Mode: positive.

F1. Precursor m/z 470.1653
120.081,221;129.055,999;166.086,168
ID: Ion formula probably C21H28NO11+. Confidence 0.73. Elutes at 0.5 min.
Assigned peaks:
120.081 = C8H10N+
129.055 = C6H9O3+
166.086 = C9H12NO2+

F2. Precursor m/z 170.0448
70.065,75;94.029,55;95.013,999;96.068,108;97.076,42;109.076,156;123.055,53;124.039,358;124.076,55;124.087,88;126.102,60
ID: Tentatively N-(2-furoyl)glycine, O=C(O)CNC(=O)c1ccco1 (C7H7NO4, [M+H]+). The call may need more than this one scan. Confidence 0.52. Elutes at 0.5 min.
Assigned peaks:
70.065 = C4H8N+ (C3O4 lost)
94.029 = C5H4NO+ (C2H4O3 lost)
95.013 = C5H3O2+ (C2H5NO2 lost)
124.039 = C6H6NO2+ (CH2O2 lost)
Chance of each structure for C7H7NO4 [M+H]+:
N-(2-furoyl)glycine, O=C(O)CNC(=O)c1ccco1 (52%)
other (48%)

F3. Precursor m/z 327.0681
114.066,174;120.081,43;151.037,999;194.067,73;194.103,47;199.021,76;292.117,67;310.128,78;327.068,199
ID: C12H16NaO9+; most likely C12H16O9 as [M+Na]+. No structure assigned. A better scan would help confirm this. Confidence 0.90. Elutes at 0.6 min.
Assigned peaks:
151.037 = C6H8NaO3+
199.021 = C6H8NaO6+
327.068 = C12H16NaO9+ (precursor)
Chance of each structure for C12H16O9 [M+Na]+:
CC1=C(OC2OC(C(=O)O)C(O)C(O)C2O)C(=O)C(C)O1 (in silico) (10%)
other (90%)

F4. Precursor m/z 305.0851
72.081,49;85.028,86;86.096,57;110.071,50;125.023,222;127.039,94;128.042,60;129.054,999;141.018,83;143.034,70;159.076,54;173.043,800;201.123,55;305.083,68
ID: Ion formula probably C12H17O9+. A better scan would help confirm this. Confidence 0.55. Elutes at 0.5 min.
Assigned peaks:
85.028 = C4H5O2+
125.023 = C6H5O3+
127.039 = C6H7O3+
129.054 = C6H9O3+
141.018 = C6H5O4+
143.034 = C6H7O4+
305.083 = C12H17O9+ (precursor)

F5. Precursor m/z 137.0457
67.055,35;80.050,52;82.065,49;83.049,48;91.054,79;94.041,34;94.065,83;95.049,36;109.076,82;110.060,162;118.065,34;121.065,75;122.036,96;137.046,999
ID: C5H5N4O+; most likely C5H4N4O as [M+H]+. No structure assigned. Elutes at 0.5 min.

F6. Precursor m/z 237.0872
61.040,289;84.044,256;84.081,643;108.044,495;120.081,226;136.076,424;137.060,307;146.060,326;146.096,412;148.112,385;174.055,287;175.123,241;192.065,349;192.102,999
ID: Ion formula probably C11H13N2O4+. Confidence 0.86. Elutes at 0.6 min.
Assigned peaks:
84.044 = C4H6NO+
84.081 = C5H10N+
108.044 = C6H6NO+
120.081 = C8H10N+
136.076 = C8H10NO+
137.060 = C8H9O2+
146.060 = C9H8NO+ (C2H5NO3 lost)
146.096 = C10H12N+ (CHNO4 lost)
174.055 = C10H8NO2+ (CH5NO2 lost)
192.065 = C10H10NO3+ (CH3NO lost)

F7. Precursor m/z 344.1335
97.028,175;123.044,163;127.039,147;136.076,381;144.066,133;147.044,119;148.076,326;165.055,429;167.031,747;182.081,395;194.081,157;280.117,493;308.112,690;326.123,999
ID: [M+H]+ of C15H21NO8; probably N-Fructosyl tyrosine, O=C(O)C(Cc1ccc(O)cc1)NCC1(O)OC(CO)C(O)C1O or a near isomer. Likely class: Carboxylic acids and derivatives. Confidence 0.70. Elutes at 0.4 min.
Assigned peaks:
97.028 = C5H5O2+
123.044 = C7H7O2+
127.039 = C6H7O3+
136.076 = C8H10NO+
144.066 = C6H10NO3+
147.044 = C9H7O2+
148.076 = C9H10NO+
165.055 = C9H9O3+
182.081 = C9H12NO3+
194.081 = C10H12NO3+
280.117 = C14H18NO5+ (CH2O2 + H2O lost)
308.112 = C15H18NO6+ (2 H2O lost)
326.123 = C15H20NO7+ (H2O lost)
Chance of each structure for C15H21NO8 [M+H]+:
N-(1-deoxy-fructopyranos-1-yl)-tyrosine betaine, O=C(O)C(Cc1ccc(O)cc1)NCC1(O)OCC(O)C(O)C1O (15%)
N-Fructosyl tyrosine, O=C(O)C(Cc1ccc(O)cc1)NCC1(O)OC(CO)C(O)C1O (11%)
O=C(O)C(Cc1ccc(O)cc1)NCC(=O)C(O)C(O)C(O)CO (3%)
other (71%)

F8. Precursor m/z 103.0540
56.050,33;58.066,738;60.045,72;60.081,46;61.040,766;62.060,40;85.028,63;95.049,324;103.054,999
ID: Ion formula C8H7+; adduct and structure open. Another ion of the same compound would help confirm this. Some main peaks are unassigned, so the spectrum may be mixed. Elutes at 0.5 min.

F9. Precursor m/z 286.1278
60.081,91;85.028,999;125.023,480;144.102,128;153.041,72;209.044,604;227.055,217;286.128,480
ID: Tentatively 5-hydroxymethyl-2-furoylcarnitine, C[N+](C)(C)CC(CC(=O)[O-])OC(=O)c1ccc(CO)o1 (C13H19NO6, [M+H]+). Confidence 0.52. Elutes at 0.4 min.
Assigned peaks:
60.081 = C3H10N+
85.028 = C4H5O2+
125.023 = C6H5O3+
144.102 = C7H14NO2+
209.044 = C10H9O5+ (C3H11NO lost)
227.055 = C10H11O6+ (C3H9N lost)
286.128 = C13H20NO6+ (precursor)
Chance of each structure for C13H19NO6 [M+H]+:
5-hydroxymethyl-2-furoylcarnitine, C[N+](C)(C)CC(CC(=O)[O-])OC(=O)c1ccc(CO)o1 (52%)
C=C(C(=C)C(=O)OC(CC(=O)[O-])C[N+](C)(C)C)C(=O)O (6%)
other (42%)

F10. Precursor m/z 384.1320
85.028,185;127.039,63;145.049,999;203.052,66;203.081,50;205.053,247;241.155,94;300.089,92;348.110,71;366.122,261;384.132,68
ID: Neutral losses: H2O to 366.122. Low-mass fragments fit 145.049 C6H9O4+, 127.039 C6H7O3+, 85.028 C4H5O2+. Ranked ion formulas (unconfirmed): C17H23ClN3O5+ (90% of fragment height). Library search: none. Elutes at 0.4 min.

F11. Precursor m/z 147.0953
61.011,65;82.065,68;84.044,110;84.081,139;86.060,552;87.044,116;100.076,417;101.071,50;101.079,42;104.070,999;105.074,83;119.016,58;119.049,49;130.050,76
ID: C5H12N3O2+; most likely C5H11N3O2 as [M+H]+. No structure assigned. What was isolated is the M+1 isotope of that ion. Confidence 0.92. Elutes at 0.4 min.

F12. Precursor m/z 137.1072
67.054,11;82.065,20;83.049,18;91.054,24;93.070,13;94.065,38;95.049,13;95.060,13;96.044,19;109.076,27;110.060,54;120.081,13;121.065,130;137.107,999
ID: Ion formula C8H13N2+; adduct and structure open. Elutes at 0.5 min.

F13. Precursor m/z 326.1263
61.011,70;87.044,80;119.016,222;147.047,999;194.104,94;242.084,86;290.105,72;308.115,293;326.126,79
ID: C12H24NO7S+; most likely C12H23NO7S as [M+H]+. No structure assigned. Confidence 0.86. Elutes at 0.4 min.
Assigned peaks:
61.011 = C2H5S+
87.044 = C4H7O2+
119.016 = C4H7O2S+
147.047 = C6H11O2S+
242.084 = C11H16NO3S+ (CH8O4 lost)
290.105 = C12H20NO5S+ (2 H2O lost)
308.115 = C12H22NO6S+ (H2O lost)
326.126 = C12H24NO7S+ (precursor)

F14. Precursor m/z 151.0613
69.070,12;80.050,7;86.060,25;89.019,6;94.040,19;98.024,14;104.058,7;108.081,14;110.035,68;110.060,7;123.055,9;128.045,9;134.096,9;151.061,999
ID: Ion formula C6H7N4O+; adduct and structure open. Elutes at 0.5 min.

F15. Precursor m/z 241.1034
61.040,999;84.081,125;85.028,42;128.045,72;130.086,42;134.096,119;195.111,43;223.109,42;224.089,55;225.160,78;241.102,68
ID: Neutral losses: C6H12O6 to 61.040. No confident formula. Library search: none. Elutes at 0.6 min.

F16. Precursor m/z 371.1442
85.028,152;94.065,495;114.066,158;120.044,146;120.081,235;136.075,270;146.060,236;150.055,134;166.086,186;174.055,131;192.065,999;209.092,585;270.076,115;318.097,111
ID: Tentatively NC(CC(=O)c1ccccc1NC1OC(CO)C(O)C(O)C1O)C(=O)O (C16H22N2O8, [M+H]+). Likely class: Organooxygen compounds. Confidence 0.61. Elutes at 0.5 min.
Assigned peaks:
85.028 = C4H5O2+
94.065 = C6H8N+
120.044 = C7H6NO+
120.081 = C8H10N+
136.075 = C8H10NO+
146.060 = C9H8NO+
150.055 = C8H8NO2+
166.086 = C9H12NO2+
174.055 = C10H8NO2+
192.065 = C10H10NO3+
209.092 = C10H13N2O3+
270.076 = C15H12NO4+
318.097 = C16H16NO6+ (2 H2O + NH3 lost)
Chance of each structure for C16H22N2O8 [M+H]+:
NC(CC(=O)c1ccccc1NC1OC(CO)C(O)C(O)C1O)C(=O)O (61%)
other (39%)

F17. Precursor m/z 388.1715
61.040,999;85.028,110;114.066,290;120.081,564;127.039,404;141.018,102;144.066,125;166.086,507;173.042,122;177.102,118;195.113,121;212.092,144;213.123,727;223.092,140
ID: Ion formula probably C16H26N3O8+. Another ion of the same compound would help confirm this. Confidence 0.59. Elutes at 0.5 min.
Assigned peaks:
85.028 = C4H5O2+
114.066 = C4H8N3O+
120.081 = C8H10N+
127.039 = C6H7O3+
141.018 = C6H5O4+
144.066 = C6H10NO3+
166.086 = C9H12NO2+
173.042 = C5H7N3O4+•
177.102 = C10H13N2O+
195.113 = C10H15N2O2+
212.092 = C10H14NO4+
213.123 = C10H17N2O3+
223.092 = C7H15N2O6+

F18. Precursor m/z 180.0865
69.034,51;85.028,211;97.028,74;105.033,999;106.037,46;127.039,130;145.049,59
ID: Ion formula probably C6H14NO5+. Some main peaks are unassigned, so the spectrum may be mixed. Elutes at 0.4 min.

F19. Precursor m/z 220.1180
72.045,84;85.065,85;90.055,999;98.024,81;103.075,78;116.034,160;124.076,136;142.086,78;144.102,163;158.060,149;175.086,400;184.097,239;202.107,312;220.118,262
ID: [M+H]+ of C9H17NO5, probably pantothenic acid, CC(C)(CO)C(O)C(=O)NCCC(=O)O. Confidence 0.86. Elutes at 0.5 min.
Assigned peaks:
72.045 = C3H6NO+
85.065 = C5H9O+
90.055 = C3H8NO2+
98.024 = C4H4NO2+
103.075 = C5H11O2+ (*C(O)C(C)(C)CO)
116.034 = C4H6NO3+ (*C(=O)NCCC(=O)O)
124.076 = C7H10NO+ (C2H8O4 lost)
142.086 = C7H12NO2+ (C2H6O3 lost)
144.102 = C7H14NO2+ (C2H4O3 lost)
184.097 = C9H14NO3+ (2 H2O lost)
202.107 = C9H16NO4+ (H2O lost)
220.118 = C9H18NO5+ (precursor)
Chance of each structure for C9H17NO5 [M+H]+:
pantothenic acid, CC(C)(CO)C(O)C(=O)NCCC(=O)O (86%)
other (14%)

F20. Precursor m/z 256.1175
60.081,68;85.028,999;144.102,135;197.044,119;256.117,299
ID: Tentatively 2-furoylcarnitine, C[N+](C)(C)CC(CC(=O)[O-])OC(=O)c1ccco1 (C12H17NO5, [M+H]+). Confidence 0.65. Elutes at 0.5 min.
Assigned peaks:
60.081 = C3H10N+
85.028 = C4H5O2+
144.102 = C7H14NO2+
197.044 = C9H9O5+ (C3H9N lost)
256.117 = C12H18NO5+ (precursor)
Chance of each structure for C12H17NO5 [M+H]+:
2-furoylcarnitine, C[N+](C)(C)CC(CC(=O)[O-])OC(=O)c1ccco1 (65%)
other (35%)

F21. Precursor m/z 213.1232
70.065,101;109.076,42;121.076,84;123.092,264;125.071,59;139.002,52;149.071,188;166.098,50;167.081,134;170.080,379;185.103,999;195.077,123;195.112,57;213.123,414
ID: C10H17N2O3+; most likely C10H16N2O3 as [M+H]+. No structure assigned. Elutes at 0.4 min.

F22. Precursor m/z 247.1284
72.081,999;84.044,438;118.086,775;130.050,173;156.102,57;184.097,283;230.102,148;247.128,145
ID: [M+H]+ of C10H18N2O5, probably gamma-glutamylvaline, CC(C)C(NC(=O)CCC(N)C(=O)O)C(=O)O. Likely class: Carboxylic acids and derivatives. Confidence 0.71. Elutes at 0.4 min.
Assigned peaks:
72.081 = C4H10N+ valine immonium
84.044 = C4H6NO+
118.086 = C5H12NO2+ (*NC(C(=O)O)C(C)C)
130.050 = C5H8NO3+ (*C(=O)CCC(N)C(=O)O)
156.102 = C8H14NO2+ (C2H5NO3 lost)
184.097 = C9H14NO3+ (CH5NO2 lost)
230.102 = C10H16NO5+ (NH3 lost)
247.128 = C10H19N2O5+ (precursor)
Chance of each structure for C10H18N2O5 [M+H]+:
gamma-glutamylvaline, CC(C)C(NC(=O)CCC(N)C(=O)O)C(=O)O (71%)
2-amino-5-[[(1S)-1-carboxybutyl]amino]-5-oxopentanoic acid, CCCC(NC(=O)CCC(N)C(=O)O)C(=O)O (4%)
other (25%)

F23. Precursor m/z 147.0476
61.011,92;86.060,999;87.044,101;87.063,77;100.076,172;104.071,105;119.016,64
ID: Ion formula probably C6H11O2S+. Another ion of the same compound would help confirm this. Some main peaks are unassigned, so the spectrum may be mixed. Elutes at 0.4 min.

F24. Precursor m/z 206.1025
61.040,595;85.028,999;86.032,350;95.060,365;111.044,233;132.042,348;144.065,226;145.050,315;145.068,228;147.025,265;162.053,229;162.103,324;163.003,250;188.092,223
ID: Ion formula probably C8H16NO5+. Confidence 0.73. Elutes at 0.4 min.
Assigned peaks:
85.028 = C4H5O2+
111.044 = C6H7O2+ (C2H9NO3 lost)
144.065 = C6H10NO3+ (C2H6O2 lost)
145.050 = C6H9O4+ (C2H7NO lost)
188.092 = C8H14NO4+ (H2O lost)
Chance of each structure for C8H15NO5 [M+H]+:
2-(Acetylamino)-2,6-Dideoxy-Alpha-Galactopyranose, CC(=O)NC1C(O)OC(C)C(O)C1O (25%)
3-acetamido-3,6-dideoxy-glucose, CC(=O)NC1C(O)C(C)OC(O)C1O (6%)
other (69%)

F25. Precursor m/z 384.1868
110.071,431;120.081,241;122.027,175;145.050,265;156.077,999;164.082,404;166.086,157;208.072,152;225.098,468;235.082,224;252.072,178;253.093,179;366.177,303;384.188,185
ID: Tentatively CC(C)CC(NC(=O)C(Cc1cnc[nH]1)NC(=O)C(N)CC(=O)O)C(=O)O or a related isomer (C16H25N5O6, [M+H]+). Confidence 0.51. Elutes at 0.5 min.
Assigned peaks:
110.071 = C5H8N3+
120.081 = C8H10N+
145.050 = C6H9O4+
156.077 = C6H10N3O2+
164.082 = C8H10N3O+
166.086 = C9H12NO2+
208.072 = C9H10N3O3+
225.098 = C9H13N4O3+
235.082 = C10H11N4O3+
252.072 = C9H10N5O4+
253.093 = C10H13N4O4+
366.177 = C16H24N5O5+ (H2O lost)
384.188 = C16H26N5O6+ (precursor)

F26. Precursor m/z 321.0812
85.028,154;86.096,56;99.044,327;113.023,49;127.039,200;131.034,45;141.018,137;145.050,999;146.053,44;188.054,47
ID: Ion formula probably C12H17O10+. Confidence 0.63. Elutes at 0.4 min.
Assigned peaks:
85.028 = C4H5O2+
99.044 = C5H7O2+
113.023 = C5H5O3+
127.039 = C6H7O3+
131.034 = C5H7O4+
141.018 = C6H5O4+
145.050 = C6H9O4+

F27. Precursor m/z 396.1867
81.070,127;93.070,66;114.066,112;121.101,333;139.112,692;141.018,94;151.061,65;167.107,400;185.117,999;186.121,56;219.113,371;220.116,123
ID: C16H30NO10+; most likely C16H26O10 as [M+NH4]+. No structure assigned. Confidence 0.86. Elutes at 0.6 min.
Assigned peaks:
81.070 = C6H9+
93.070 = C7H9+
121.101 = C9H13+
139.112 = C9H15O+
141.018 = C6H5O4+
167.107 = C10H15O2+
185.117 = C10H17O3+

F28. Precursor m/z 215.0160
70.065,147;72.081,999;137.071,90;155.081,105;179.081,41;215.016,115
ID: No confident formula. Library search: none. Elutes at 0.4 min.

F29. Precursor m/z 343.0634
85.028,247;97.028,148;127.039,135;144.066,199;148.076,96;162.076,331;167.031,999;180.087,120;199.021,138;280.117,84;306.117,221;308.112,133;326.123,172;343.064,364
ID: C12H16NaO10+; most likely C12H16O10 as [M+Na]+. No structure assigned. Confidence 0.78. Elutes at 0.4 min.
Assigned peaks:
85.028 = C4H5O2+
97.028 = C5H5O2+
127.039 = C6H7O3+
167.031 = C6H8NaO4+
199.021 = C6H8NaO6+
343.064 = C12H16NaO10+ (precursor)

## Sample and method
Organism: Homo sapiens
Instrument: Q Exactive
This injection: method: C18 RP-UHPLC, positive mode, Q Exactive; clinical group: type 1 diabetes, overweight; material: urine
Data set: IIN - Seed Urine Data
Accession: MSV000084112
